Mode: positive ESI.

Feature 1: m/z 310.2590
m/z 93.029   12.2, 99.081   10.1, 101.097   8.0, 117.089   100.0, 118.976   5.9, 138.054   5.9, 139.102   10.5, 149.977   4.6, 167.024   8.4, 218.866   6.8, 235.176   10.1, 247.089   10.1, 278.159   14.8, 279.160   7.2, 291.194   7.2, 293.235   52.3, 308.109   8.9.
Ion C15H36NO5+, likely [M+NH4]+ of C15H32O5; structure open. Class: Organooxygen compounds. This scan alone may not settle the call. Eluted at 275 s.
Structure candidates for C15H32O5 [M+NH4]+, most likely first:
- 0.07 CCCOCC(C)OCC(C)OCC(C)OCC(C)O
- 0.04 CC(C)OC(C)COC(C)COC(C)COC(C)CO
- 0.04 2-[2-[2-(2-propoxypropoxy)propoxy]propoxy]propan-1-ol, CCCOC(C)COC(C)COC(C)COC(C)CO (in silico)
- 0.03 CCCOCCCOCCCOCCCOCCCO (in silico)
- 0.03 CC(O)COC(C)COC(C)COC(C)COC(C)C
- 0.79 not listed
Peak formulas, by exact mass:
- 117.089 = C6H13O2+
- 101.097 = C6H13O+
- 99.081 = C6H11O+

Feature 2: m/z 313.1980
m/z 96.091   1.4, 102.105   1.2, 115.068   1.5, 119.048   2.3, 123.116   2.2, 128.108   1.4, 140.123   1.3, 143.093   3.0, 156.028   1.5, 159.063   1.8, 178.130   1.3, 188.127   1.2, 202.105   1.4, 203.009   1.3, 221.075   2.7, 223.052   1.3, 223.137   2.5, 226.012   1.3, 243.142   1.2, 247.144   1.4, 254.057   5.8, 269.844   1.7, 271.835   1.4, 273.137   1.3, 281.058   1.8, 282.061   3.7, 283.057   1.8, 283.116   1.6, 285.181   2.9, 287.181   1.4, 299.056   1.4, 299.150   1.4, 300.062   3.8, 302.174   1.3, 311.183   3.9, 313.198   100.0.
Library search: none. No confident formula. Small ions: 128.108 C7H14NO+, 123.116 C9H15+. Eluted at 283 s.

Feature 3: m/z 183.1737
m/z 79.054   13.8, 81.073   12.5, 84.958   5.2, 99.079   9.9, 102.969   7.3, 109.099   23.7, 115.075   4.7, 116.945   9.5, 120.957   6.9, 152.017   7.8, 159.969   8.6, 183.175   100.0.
Ion formula probably C12H23O+. Eluted at 305 s.

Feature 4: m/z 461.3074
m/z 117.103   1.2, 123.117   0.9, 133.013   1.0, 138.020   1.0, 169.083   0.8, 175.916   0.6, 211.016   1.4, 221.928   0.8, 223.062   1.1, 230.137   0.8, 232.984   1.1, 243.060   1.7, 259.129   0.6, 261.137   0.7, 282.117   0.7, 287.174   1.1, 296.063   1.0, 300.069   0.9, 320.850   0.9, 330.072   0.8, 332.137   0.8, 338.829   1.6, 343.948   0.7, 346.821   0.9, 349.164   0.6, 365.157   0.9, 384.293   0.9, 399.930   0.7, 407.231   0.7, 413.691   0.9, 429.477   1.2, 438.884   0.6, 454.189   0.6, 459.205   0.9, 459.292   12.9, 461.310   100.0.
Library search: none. No confident formula. Small ions: 123.117 C9H15+, 117.103 C5H13N2O+. Eluted at 309 s.

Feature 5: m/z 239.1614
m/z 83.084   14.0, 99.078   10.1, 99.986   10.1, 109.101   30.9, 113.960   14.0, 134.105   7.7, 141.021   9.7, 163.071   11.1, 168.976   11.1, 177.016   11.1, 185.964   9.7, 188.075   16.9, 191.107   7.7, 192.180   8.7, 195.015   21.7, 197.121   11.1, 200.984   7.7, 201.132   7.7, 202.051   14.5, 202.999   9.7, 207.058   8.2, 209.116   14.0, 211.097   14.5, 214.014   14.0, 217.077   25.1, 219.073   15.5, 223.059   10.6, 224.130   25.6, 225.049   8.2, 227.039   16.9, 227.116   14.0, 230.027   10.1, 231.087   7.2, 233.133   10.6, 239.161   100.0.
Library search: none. No confident formula. Small ions: 83.084 C6H11+. Eluted at 356 s.

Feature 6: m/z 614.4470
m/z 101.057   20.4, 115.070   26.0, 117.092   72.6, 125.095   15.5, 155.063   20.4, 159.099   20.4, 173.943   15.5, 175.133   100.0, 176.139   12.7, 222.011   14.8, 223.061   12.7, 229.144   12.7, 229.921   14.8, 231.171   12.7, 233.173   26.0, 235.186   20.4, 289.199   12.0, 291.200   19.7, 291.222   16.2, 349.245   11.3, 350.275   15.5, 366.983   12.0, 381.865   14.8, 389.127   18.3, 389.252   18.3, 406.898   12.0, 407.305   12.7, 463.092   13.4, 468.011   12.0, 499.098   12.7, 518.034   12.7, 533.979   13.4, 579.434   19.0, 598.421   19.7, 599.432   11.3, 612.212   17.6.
Ion formula probably C30H64NO11+. Eluted at 362 s.

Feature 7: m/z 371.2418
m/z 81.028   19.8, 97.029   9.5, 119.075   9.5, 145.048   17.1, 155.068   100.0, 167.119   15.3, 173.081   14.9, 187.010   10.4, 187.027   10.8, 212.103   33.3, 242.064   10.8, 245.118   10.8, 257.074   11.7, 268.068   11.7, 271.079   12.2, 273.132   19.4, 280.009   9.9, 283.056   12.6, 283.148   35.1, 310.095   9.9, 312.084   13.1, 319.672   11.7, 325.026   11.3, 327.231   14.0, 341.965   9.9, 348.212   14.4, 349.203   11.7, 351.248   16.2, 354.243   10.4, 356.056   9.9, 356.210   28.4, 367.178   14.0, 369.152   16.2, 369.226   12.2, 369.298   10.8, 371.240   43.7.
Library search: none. No confident formula. Small ions: 167.119 C9H15N2O+, 97.029 C5H5O2+. Eluted at 382 s.

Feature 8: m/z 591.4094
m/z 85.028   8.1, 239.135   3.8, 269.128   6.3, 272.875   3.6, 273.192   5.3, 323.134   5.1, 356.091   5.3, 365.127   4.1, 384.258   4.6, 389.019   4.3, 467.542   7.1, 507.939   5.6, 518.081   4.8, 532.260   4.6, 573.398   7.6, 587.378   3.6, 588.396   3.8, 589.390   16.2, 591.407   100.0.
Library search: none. No confident formula. Precursor loses H2O to 573.398. Small ions: 85.028 C4H5O2+. Eluted at 422 s.

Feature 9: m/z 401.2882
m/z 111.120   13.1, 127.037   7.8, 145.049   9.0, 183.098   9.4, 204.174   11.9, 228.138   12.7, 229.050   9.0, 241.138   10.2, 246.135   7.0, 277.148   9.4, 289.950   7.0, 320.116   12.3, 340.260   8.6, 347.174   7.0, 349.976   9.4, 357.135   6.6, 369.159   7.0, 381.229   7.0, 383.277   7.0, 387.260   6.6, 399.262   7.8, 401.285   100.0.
Ion formula probably C22H41O6+. This ion alone may not settle the call. Eluted at 448 s.

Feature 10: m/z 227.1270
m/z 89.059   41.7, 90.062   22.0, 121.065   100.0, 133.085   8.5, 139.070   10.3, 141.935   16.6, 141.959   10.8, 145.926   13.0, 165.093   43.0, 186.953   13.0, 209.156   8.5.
Ion formula probably C12H19O4+. May be an in-source fragment. Eluted at 450 s.
Peak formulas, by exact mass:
- 133.085 = C6H13O3+ loss of C6H6O
- 121.065 = C8H9O+
- 89.059 = C4H9O2+

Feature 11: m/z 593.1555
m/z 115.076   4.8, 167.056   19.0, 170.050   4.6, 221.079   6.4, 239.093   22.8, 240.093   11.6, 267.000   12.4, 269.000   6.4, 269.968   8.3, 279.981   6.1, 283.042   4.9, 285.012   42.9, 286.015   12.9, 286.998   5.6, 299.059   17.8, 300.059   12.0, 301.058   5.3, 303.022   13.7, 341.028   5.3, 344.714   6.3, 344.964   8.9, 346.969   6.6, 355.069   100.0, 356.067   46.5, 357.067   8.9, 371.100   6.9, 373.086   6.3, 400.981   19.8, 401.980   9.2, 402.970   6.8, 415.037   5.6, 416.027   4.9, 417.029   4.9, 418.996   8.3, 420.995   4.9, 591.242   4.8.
Reads as siloxane background ion. This scan alone may not settle the call. Eluted at 675 s.

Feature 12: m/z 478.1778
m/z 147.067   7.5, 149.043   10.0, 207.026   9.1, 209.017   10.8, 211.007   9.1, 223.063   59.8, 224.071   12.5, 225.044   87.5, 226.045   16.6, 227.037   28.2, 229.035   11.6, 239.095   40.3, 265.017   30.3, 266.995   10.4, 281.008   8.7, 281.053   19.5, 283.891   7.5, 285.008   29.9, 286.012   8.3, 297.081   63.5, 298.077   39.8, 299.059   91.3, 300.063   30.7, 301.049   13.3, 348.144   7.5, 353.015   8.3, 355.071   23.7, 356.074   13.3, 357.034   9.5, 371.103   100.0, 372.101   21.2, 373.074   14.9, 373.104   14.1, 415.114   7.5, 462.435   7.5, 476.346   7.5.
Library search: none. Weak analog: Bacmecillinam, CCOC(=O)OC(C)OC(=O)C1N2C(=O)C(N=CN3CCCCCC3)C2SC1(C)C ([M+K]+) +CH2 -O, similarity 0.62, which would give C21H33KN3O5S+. No confident formula. Eluted at 692 s.

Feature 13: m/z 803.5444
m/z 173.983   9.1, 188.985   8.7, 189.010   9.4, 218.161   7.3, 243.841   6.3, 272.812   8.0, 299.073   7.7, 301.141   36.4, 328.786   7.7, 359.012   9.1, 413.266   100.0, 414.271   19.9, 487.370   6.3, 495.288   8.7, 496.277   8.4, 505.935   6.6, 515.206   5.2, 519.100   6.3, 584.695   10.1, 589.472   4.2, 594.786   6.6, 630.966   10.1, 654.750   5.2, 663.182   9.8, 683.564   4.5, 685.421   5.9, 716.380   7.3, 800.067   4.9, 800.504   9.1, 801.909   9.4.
Ion formula probably C48H76NaO8+. Eluted at 693 s.
Peak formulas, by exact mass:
- 683.564 = C44H75O5+
- 495.288 = C25H44NaO8+
- 487.370 = C29H52NaO4+

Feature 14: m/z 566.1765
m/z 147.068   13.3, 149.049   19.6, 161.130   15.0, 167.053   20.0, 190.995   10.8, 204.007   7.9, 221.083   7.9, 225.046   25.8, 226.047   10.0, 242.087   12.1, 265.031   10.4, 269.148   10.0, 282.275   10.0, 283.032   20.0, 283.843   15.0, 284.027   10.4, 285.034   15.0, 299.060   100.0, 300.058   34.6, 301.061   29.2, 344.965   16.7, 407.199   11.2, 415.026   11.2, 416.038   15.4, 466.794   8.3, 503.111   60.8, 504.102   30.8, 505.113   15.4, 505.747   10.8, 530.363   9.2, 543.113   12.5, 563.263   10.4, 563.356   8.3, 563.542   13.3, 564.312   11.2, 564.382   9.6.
Reads as siloxane background ion. This scan alone may not settle the call. Eluted at 712 s.

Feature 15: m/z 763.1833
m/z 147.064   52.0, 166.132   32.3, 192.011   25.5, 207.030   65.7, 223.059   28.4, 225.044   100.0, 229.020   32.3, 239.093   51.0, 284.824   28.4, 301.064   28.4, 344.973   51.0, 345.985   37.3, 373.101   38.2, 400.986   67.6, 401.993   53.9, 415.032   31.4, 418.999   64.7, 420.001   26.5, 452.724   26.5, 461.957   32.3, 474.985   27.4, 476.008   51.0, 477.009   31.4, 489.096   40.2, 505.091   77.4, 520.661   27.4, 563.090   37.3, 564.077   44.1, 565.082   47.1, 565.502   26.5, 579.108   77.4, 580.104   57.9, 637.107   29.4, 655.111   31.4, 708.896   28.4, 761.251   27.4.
Ion formula probably C36H36NaO17+. Eluted at 728 s.
Peak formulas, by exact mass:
- 229.020 = C5H9O10+
- 207.030 = C10H7O5+
- 147.064 = C6H11O4+

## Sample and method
Source: Citrus sinensis
Instrument: maXis 4G
Preparation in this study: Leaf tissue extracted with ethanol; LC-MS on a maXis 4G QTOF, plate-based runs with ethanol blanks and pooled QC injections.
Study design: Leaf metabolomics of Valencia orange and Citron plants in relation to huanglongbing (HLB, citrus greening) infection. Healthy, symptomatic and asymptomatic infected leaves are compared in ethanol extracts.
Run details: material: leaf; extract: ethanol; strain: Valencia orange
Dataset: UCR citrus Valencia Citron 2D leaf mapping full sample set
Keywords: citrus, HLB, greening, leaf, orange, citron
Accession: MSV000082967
